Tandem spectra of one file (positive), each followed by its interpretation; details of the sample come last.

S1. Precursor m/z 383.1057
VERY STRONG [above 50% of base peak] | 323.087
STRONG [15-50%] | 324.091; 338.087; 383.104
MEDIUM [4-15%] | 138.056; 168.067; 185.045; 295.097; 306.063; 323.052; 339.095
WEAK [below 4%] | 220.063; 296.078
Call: Ion formula probably C13H24N2O7PS+. Another ion of the same compound would help confirm this. Much of the strong signal is not assigned to this ion. RT 1.4 min.

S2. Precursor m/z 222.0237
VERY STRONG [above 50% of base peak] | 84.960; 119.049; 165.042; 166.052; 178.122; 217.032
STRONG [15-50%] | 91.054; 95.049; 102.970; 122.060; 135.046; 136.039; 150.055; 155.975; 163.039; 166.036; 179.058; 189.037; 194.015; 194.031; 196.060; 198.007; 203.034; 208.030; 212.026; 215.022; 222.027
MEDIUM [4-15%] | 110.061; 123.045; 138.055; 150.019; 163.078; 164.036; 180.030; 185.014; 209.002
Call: Small ions: 91.054 C7H7+. No formula scored well. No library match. RT 2.2 min.

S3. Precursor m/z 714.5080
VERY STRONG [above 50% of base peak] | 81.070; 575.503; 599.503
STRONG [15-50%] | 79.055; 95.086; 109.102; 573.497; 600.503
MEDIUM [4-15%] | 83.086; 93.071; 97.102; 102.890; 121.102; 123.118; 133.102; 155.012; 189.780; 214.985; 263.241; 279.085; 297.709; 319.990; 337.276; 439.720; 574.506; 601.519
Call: Ion formula probably C39H73NO8P+. RT 4.3 min.

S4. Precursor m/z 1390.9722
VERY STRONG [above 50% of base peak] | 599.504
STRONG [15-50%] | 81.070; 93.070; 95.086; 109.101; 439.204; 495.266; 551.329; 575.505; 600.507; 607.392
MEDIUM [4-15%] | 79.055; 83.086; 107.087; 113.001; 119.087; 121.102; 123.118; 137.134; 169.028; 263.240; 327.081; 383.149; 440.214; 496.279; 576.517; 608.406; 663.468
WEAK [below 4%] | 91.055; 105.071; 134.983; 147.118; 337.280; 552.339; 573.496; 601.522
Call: Small ions: 109.101 C8H13+, 95.086 C7H11+, 93.070 C7H9+, 81.070 C6H9+, 79.055 C6H7+. No formula scored well. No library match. RT 6.0 min.

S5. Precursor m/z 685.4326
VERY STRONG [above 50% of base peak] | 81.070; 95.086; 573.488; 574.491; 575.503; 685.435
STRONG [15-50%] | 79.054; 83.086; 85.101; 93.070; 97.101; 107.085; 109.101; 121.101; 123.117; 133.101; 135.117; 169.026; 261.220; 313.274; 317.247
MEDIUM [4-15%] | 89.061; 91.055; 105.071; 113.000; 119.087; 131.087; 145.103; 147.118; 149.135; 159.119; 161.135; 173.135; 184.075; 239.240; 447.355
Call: Ion formula probably C42H63NaO4P+. Likely class: Organic phosphoric acids and derivatives. Another ion of the same compound would help confirm this. RT 6.0 min.

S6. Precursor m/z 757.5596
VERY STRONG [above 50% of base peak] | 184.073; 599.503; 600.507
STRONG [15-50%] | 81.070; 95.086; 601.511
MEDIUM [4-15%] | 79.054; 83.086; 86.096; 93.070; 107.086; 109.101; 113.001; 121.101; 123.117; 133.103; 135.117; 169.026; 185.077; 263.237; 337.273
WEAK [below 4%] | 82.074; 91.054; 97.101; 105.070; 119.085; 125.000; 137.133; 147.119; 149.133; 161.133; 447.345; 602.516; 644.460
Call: C42H79NO8P+; most likely C42H78NO8P as [M+H]+. No structure assigned. Likely class: Glycerophospholipids. What was isolated is the M+1 isotope of that ion. RT 6.2 min.

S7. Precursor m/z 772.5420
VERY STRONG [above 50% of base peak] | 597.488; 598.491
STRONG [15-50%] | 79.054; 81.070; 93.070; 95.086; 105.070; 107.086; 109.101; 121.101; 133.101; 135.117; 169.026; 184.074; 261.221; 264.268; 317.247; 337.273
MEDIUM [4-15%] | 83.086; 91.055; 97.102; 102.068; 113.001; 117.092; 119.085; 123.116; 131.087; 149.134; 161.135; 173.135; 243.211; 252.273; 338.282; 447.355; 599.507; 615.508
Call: Small ions: 121.101 C9H13+, 107.086 C8H11+, 95.086 C7H11+, 93.070 C7H9+, 81.070 C6H9+. No formula scored well. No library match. RT 6.2 min.

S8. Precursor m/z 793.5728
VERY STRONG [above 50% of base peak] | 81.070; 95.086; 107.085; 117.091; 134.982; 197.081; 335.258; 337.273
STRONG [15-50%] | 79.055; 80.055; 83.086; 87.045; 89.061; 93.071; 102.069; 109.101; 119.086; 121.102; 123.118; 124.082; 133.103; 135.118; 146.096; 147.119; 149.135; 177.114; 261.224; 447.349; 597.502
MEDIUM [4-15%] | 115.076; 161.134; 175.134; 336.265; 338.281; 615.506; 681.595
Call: Small ions: 109.101 C8H13+, 107.085 C8H11+, 95.086 C7H11+, 87.045 C4H7O2+, 81.070 C6H9+. No formula scored well. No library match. RT 6.4 min.

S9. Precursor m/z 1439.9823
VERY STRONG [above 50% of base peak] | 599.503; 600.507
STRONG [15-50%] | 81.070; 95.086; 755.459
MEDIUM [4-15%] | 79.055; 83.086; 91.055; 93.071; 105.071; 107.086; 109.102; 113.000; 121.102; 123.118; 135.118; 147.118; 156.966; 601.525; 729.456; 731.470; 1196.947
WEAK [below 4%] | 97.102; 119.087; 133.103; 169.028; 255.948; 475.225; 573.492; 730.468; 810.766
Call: Small ions: 95.086 C7H11+, 81.070 C6H9+, 79.055 C6H7+. No formula scored well. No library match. RT 6.5 min.

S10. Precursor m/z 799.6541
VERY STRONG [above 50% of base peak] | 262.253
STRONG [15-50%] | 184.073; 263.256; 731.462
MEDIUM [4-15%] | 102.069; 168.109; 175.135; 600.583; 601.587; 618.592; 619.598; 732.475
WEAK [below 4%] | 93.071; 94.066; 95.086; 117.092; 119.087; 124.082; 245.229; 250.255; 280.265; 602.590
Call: A weak lead: HexCer 40:2;O3, C46H87NO9, [M+H]+. What was isolated is the M+1 isotope of that ion. RT 6.7 min.

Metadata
Sample origin: Zea mays
MS platform: Q-Exactive
Preparation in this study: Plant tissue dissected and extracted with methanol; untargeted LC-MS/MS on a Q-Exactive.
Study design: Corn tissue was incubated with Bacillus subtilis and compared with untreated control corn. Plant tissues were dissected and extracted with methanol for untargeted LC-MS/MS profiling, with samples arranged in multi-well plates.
Treatment: untreated control
Material: corn plant tissue
Extract: methanol
Dataset: Corn-Bacillus Interaction V
MassIVE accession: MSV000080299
